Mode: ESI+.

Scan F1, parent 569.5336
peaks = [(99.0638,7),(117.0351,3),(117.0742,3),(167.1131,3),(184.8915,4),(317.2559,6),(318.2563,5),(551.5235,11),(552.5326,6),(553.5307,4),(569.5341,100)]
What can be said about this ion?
Reads as inorganic or metal-containing ion. This scan alone may not settle the call. RT 519 s.

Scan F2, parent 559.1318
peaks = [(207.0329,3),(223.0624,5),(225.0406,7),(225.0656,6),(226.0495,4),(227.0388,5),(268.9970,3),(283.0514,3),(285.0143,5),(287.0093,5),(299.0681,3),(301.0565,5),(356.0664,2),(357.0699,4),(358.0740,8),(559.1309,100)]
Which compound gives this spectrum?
Reads as siloxane background ion. This scan alone may not settle the call. RT 522 s.

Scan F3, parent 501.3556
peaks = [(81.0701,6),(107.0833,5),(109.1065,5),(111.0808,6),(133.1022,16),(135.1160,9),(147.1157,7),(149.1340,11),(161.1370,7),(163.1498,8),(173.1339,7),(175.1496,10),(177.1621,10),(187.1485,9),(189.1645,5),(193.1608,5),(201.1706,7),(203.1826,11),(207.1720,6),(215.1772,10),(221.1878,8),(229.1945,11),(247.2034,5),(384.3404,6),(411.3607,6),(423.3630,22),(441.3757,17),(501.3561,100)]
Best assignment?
Ion formula probably C29H50NaO5+. RT 461 s.

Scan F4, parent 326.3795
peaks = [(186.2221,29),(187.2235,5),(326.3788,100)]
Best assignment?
Didecyl-dimethylammonium, CCCCCCCCCC[N+](C)(C)CCCCCCCCCC or a close isomer (C22H48N, [M]+). Class: Organonitrogen compounds. RT 457 s.
Possible structures for C22H48N [M]+ (probability): Didecyl-dimethylammonium, CCCCCCCCCC[N+](C)(C)CCCCCCCCCC 0.96; other 0.04
Peaks: 186.2221 C12H28N+; 326.3788 C22H48N+ (precursor)

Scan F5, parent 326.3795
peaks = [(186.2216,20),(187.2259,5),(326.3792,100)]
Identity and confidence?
Didecyl-dimethylammonium, CCCCCCCCCC[N+](C)(C)CCCCCCCCCC or a close isomer (C22H48N, [M]+). Class: Organonitrogen compounds. RT 455 s.
Possible structures for C22H48N [M]+ (probability): Didecyl-dimethylammonium, CCCCCCCCCC[N+](C)(C)CCCCCCCCCC 0.96; other 0.04
Peaks: 186.2216 C12H28N+; 326.3792 C22H48N+ (precursor)

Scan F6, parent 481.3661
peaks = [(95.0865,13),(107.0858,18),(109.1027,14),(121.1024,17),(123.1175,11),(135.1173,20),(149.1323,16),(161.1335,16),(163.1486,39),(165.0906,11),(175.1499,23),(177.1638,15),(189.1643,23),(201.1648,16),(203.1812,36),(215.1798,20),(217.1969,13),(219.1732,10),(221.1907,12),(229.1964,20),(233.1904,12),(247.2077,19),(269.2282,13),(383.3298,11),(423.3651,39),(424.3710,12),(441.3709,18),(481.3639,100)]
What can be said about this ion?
C30H50NaO3+; most likely C30H50O3 as [M+Na]+. No structure assigned. RT 459 s.
Peaks: 95.0865 C7H11+; 107.0858 C8H11+; 121.1024 C9H13+; 123.1175 C9H15+; 135.1173 C10H15+; 149.1323 C11H17+; 161.1335 C12H17+; 163.1486 C12H19+; 165.0906 C10H13O2+; 177.1638 C13H21+; 189.1643 C14H21+; 201.1648 C15H21+; 215.1798 C16H23+; 219.1732 C13H24NaO+; 221.1907 C15H25O+; 229.1964 C17H25+; 233.1904 C16H25O+; 269.2282 C20H29+; 383.3298 C25H44NaO+; 481.3639 C30H50NaO3+ (precursor)

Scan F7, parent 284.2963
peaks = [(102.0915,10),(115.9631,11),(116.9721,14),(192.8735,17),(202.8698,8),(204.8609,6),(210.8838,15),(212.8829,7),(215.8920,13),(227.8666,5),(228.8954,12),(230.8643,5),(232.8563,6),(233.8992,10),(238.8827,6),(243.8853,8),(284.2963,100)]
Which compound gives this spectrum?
Reads as inorganic or metal-containing ion. RT 528 s.

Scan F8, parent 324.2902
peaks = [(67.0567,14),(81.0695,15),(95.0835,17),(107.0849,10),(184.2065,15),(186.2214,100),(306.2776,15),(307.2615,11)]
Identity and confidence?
Composition C20H38NO2+; not identified further. This scan alone may not settle the call. RT 453 s.
Peaks: 81.0695 C6H9+; 107.0849 C8H11+; 184.2065 C12H26N+; 186.2214 C12H28N+

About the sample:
Organism: Acinonyx jubatus
Instrument: maXis
Material: feces
Treatment: original diet (Special Beef)
Health: healthy
Method: C18 positive ESI maXis
Data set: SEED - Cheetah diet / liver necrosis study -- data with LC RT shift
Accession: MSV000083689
